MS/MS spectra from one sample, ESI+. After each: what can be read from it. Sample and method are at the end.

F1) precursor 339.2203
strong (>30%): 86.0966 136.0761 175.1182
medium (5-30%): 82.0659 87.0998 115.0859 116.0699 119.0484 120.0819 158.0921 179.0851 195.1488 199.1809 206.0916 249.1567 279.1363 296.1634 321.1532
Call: Fragments with one fitting formula: 136.0761 C8H10NO+, 116.0699 C5H10NO2+, 115.0859 C5H11N2O+, 86.0966 C5H12N+, 82.0659 C5H8N+. Often a marker: 136.0761 (tyrosine immonium), 86.0966 (leucine or isoleucine immonium); isomers are possible. Observed at 3.2 min.

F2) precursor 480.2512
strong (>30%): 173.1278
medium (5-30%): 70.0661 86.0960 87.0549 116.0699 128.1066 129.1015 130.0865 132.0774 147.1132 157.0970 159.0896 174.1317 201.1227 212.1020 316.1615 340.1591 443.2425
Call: Fragments with one fitting formula: 130.0865 C6H12NO2+, 116.0699 C5H10NO2+, 87.0549 C3H7N2O+, 86.0960 C5H12N+. Often a marker: 86.0960 (leucine or isoleucine immonium); isomers are possible. Observed at 3.0 min.

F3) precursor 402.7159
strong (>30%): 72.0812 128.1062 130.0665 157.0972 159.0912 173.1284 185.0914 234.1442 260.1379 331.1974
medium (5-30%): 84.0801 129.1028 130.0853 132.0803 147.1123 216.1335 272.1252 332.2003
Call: Fragments with one fitting formula: 173.1284 C8H17N2O2+, 159.0912 C10H11N2+, 157.0972 C7H13N2O2+, 147.1123 C6H15N2O2+, 132.0803 C9H10N+, 129.1028 C6H13N2O+, 84.0801 C5H10N+, 72.0812 C4H10N+. Often a marker: 159.0912 (tryptophan immonium), 84.0801 (lysine or pipecolate immonium); isomers are possible. Observed at 2.7 min.

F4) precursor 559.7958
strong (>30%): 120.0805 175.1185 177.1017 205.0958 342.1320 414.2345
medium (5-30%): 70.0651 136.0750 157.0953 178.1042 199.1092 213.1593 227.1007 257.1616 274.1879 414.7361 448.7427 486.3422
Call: Fragments with one fitting formula: 120.0805 C8H10N+, 70.0651 C4H8N+. Often a marker: 120.0805 (phenylalanine immonium), 70.0651 (proline immonium); isomers are possible. Observed at 3.6 min.

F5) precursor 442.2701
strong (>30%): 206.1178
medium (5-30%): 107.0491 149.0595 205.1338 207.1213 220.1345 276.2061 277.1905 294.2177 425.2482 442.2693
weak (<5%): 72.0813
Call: Likely formula C25H35N3O4 ([M+H]+, ion C25H36N3O4+). Likely class: Phenols. Observed at 3.2 min.
Chance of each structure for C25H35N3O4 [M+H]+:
NCCCCN(CCCNC(=O)CCc1ccc(O)cc1)C(=O)CCc1ccc(O)cc1 (in silico), p=0.11
O=C(CCc1ccc(O)cc1)NCCCCNCCCNC(=O)CCc1ccc(O)cc1 (in silico), p=0.05
not listed, p=0.84
Fragment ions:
72.0813: C4H10N+
107.0491: C7H7O+
149.0595: C9H9O2+
205.1338: C12H17N2O+
206.1178: C12H16NO2+
276.2061: C16H26N3O+
277.1905: C16H25N2O2+
294.2177: C16H28N3O2+
442.2693: C25H36N3O4+ (precursor)

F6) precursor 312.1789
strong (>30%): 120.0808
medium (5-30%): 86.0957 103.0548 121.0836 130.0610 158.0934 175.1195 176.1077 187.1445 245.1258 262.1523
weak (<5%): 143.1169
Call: Fragments with one fitting formula: 120.0808 C8H10N+, 103.0548 C8H7+, 86.0957 C5H12N+. Often a marker: 120.0808 (phenylalanine immonium); isomers are possible. Observed at 2.8 min.

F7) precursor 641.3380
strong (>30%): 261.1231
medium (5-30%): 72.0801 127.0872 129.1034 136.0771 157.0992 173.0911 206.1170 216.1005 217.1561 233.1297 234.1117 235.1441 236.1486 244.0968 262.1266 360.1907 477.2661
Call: Fragments with one fitting formula: 127.0872 C6H11N2O+, 72.0801 C4H10N+. Observed at 2.9 min.

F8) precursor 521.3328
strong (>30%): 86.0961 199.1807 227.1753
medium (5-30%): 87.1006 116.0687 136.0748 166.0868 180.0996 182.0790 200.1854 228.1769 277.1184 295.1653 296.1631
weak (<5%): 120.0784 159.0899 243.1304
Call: Likely formula C27H44N4O6 ([M+H]+, ion C27H45N4O6+). This scan alone may not settle the call. Observed at 3.7 min.
Fragment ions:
86.0961: C5H12N+
136.0748: C8H10NO+
166.0868: C9H12NO2+
199.1807: C11H23N2O+
227.1753: C12H23N2O2+
243.1304: C6H19N4O6+
277.1184: C14H17N2O4+
295.1653: C15H23N2O4+

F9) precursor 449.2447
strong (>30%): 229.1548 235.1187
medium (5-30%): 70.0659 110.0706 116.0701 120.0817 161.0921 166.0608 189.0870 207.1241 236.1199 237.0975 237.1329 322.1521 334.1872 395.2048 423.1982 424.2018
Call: Reads as magnesium adduct ion (MgC17H37N4O8+). Observed at 3.6 min.

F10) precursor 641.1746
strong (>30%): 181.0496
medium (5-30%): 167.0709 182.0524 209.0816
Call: Tentative composition C28H33O17+. Observed at 3.7 min.
Fragment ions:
167.0709: C9H11O3+
181.0496: C9H9O4+
209.0816: C11H13O4+

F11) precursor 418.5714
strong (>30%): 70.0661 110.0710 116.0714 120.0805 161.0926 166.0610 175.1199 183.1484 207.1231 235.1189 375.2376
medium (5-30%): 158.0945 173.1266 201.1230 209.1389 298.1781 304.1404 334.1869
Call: Fragments with one fitting formula: 120.0805 C8H10N+, 116.0714 C5H10NO2+, 110.0710 C5H8N3+. Often a marker: 120.0805 (phenylalanine immonium), 110.0710 (histidine immonium); isomers are possible. Observed at 3.5 min.

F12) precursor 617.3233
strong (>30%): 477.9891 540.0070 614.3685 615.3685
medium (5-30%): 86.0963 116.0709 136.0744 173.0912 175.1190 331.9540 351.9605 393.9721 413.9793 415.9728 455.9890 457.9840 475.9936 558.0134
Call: Fragments with one fitting formula: 173.0912 C7H13N2O3+, 116.0709 C5H10NO2+, 86.0963 C5H12N+. Observed at 3.3 min.

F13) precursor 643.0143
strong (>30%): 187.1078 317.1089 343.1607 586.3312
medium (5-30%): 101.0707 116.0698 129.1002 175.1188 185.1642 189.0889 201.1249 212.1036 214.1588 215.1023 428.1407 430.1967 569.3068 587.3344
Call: Fragments with one fitting formula: 116.0698 C5H10NO2+, 101.0707 C4H9N2O+. Observed at 3.4 min.

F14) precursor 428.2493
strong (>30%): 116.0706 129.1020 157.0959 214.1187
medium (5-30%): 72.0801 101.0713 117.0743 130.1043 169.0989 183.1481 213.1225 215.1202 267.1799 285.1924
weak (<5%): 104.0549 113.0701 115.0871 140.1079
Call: [M+H]+ of C19H33N5O6; a weak lead is CC(C)C(NC(=O)CN)C(=O)NCC(=O)NC(C(=O)N1CCCC1C(=O)O)C(C)C or something close to it. Likely class: Polypeptides. Observed at 2.8 min.
Chance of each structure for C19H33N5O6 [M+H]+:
CC(C)C(NC(=O)CN)C(=O)NCC(=O)NC(C(=O)N1CCCC1C(=O)O)C(C)C, p=0.60
not listed, p=0.40
Fragment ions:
72.0801: C4H10N+
101.0713: C4H9N2O+
113.0701: C5H9N2O+
115.0871: C5H11N2O+
116.0706: C5H10NO2+
129.1020: C6H13N2O+
140.1079: C8H14NO+
213.1225: C10H17N2O3+
214.1187: C9H16N3O3+
267.1799: C12H27O6+
285.1924: C13H25N4O3+

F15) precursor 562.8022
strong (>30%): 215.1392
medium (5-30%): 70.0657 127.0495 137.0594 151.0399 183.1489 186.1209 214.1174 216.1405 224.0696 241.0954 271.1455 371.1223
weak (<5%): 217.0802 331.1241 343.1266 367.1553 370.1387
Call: Fragments with one fitting formula: 127.0495 C5H7N2O2+, 70.0657 C4H8N+. Observed at 3.8 min.

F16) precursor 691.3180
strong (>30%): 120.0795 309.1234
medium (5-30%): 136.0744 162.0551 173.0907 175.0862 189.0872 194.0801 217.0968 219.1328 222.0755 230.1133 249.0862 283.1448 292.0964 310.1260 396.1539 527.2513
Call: Tentative composition C33H47N4O12+. Observed at 3.2 min.
Fragment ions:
136.0744: C6H8N4+•
162.0551: C9H8NO2+
175.0862: C10H11N2O+
189.0872: C7H13N2O4+
217.0968: C12H13N2O2+
219.1328: C9H19N2O4+
222.0755: C11H12NO4+
230.1133: C9H16N3O4+
249.0862: C12H13N2O4+
283.1448: C17H19N2O2+
292.0964: C18H14NO3+
309.1234: C18H17N2O3+
396.1539: C21H22N3O5+

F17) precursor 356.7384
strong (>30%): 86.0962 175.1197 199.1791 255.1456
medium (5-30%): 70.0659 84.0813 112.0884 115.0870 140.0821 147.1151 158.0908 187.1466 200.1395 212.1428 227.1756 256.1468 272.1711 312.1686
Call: Fragments with one fitting formula: 115.0870 C5H11N2O+, 86.0962 C5H12N+, 84.0813 C5H10N+, 70.0659 C4H8N+. Often a marker: 86.0962 (leucine or isoleucine immonium), 70.0659 (proline immonium); isomers are possible. Observed at 3.1 min.

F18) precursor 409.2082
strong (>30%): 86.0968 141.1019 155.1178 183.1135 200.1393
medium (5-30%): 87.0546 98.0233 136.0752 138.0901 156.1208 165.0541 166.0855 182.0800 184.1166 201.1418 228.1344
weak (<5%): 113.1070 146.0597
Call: [M+H]+ of C19H28N4O6; a weak lead is Asn-Leu-Tyr, CC(C)CC(NC(=O)C(N)CC(N)=O)C(=O)NC(Cc1ccc(O)cc1)C(=O)O or something close to it. Observed at 2.7 min.
Chance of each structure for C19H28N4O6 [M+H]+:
Asn-Leu-Tyr, CC(C)CC(NC(=O)C(N)CC(N)=O)C(=O)NC(Cc1ccc(O)cc1)C(=O)O, p=0.42
Asn-Ile-Tyr, CCC(C)C(NC(=O)C(N)CC(N)=O)C(=O)NC(Cc1ccc(O)cc1)C(=O)O, p=0.10
not listed, p=0.48
Fragment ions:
86.0968: C5H12N+
87.0546: C3H7N2O+
98.0233: C4H4NO2+
113.1070: C6H13N2+
136.0752: C8H10NO+
141.1019: C7H13N2O+
146.0597: C9H8NO+
155.1178: C8H15N2O+
165.0541: C9H9O3+
166.0855: C9H12NO2+
182.0800: C7H10N4O2+•
183.1135: C9H15N2O2+
200.1393: C9H18N3O2+
228.1344: C10H18N3O3+

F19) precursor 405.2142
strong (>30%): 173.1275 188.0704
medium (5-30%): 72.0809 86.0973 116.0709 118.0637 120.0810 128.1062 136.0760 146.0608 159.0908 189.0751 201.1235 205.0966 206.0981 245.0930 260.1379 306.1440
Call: Likely CC(C)C(N)C(=O)NC(C(=O)NC(Cc1c[nH]c2ccccc12)C(=O)O)C(C)O or a close isomer (C20H28N4O5, [M+H]+). Observed at 3.2 min.
Chance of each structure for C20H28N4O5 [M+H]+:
CC(C)C(N)C(=O)NC(C(=O)NC(Cc1c[nH]c2ccccc12)C(=O)O)C(C)O, p=0.72
not listed, p=0.28
Fragment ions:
72.0809: C4H10N+
86.0973: C5H12N+
116.0709: C5H10NO2+
120.0810: C8H10N+
128.1062: C7H14NO+
136.0760: C8H10NO+
146.0608: C9H8NO+
159.0908: C10H11N2+
173.1275: C8H17N2O2+
188.0704: C11H10NO2+
201.1235: C9H17N2O3+
205.0966: C11H13N2O2+
245.0930: C13H13N2O3+
306.1440: C15H20N3O4+

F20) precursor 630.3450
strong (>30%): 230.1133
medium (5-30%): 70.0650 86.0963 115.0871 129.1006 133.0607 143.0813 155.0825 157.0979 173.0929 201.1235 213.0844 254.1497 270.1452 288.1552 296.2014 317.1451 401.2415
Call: Likely formula C27H47N7O10 ([M+H]+, ion C27H48N7O10+). This scan alone may not settle the call. Observed at 3.0 min.
Fragment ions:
70.0650: C4H8N+
86.0963: C5H12N+
115.0871: C5H11N2O+
133.0607: C4H9N2O3+
143.0813: C6H11N2O2+
157.0979: C7H13N2O2+
173.0929: C7H13N2O3+
201.1235: C9H17N2O3+
230.1133: C9H16N3O4+
254.1497: C12H20N3O3+
296.2014: C20H26NO+

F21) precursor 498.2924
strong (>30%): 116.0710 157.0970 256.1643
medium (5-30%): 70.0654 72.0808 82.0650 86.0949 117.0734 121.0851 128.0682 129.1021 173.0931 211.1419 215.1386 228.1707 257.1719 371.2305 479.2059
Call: Likely formula C23H39N5O7 ([M+H]+, ion C23H40N5O7+). Likely class: Carboxylic acids and derivatives. Observed at 2.9 min.
Fragment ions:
70.0654: C4H8N+
72.0808: C4H10N+
82.0650: C5H8N+
116.0710: C5H10NO2+
121.0851: C5H13O3+
129.1021: C6H13N2O+
157.0970: C7H13N2O2+
211.1419: C9H17N5O+•
215.1386: C10H19N2O3+
228.1707: C11H22N3O2+
256.1643: C12H22N3O3+

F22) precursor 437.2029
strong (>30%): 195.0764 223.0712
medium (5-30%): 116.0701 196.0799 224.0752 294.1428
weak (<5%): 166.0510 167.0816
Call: Tentative composition C20H29N4O7+. Observed at 2.7 min.
Fragment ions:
116.0701: C5H10NO2+
167.0816: C8H11N2O2+
195.0764: C9H11N2O3+
223.0712: C10H11N2O4+

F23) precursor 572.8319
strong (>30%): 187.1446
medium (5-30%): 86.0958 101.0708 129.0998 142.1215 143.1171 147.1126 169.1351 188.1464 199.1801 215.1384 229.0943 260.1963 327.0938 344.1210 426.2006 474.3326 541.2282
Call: Fragments with one fitting formula: 147.1126 C6H15N2O2+, 101.0708 C4H9N2O+, 86.0958 C5H12N+. Observed at 3.4 min.

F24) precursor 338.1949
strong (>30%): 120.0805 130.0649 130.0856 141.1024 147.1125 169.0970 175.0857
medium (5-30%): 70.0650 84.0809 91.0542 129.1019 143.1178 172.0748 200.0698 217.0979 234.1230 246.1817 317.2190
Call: Fragments with one fitting formula: 147.1125 C6H15N2O2+, 143.1178 C7H15N2O+, 141.1024 C7H13N2O+, 130.0649 C9H8N+, 120.0805 C8H10N+, 91.0542 C7H7+, 84.0809 C5H10N+, 70.0650 C4H8N+. Often a marker: 130.0649 (indole methylene), 120.0805 (phenylalanine immonium), 91.0542 (benzyl or tropylium); isomers are possible. Observed at 2.8 min.

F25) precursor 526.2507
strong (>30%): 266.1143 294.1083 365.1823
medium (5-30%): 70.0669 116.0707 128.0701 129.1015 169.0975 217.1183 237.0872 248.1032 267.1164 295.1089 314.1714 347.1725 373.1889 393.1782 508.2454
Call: Fragments with one fitting formula: 116.0707 C5H10NO2+. Observed at 2.9 min.

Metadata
Sample origin: Acinonyx jubatus
MS platform: maXis
Material: feces
Health: healthy
Method: C18 positive ESI maXis
Time: DAY 15
Treatment: diet change to new meat diet
Title: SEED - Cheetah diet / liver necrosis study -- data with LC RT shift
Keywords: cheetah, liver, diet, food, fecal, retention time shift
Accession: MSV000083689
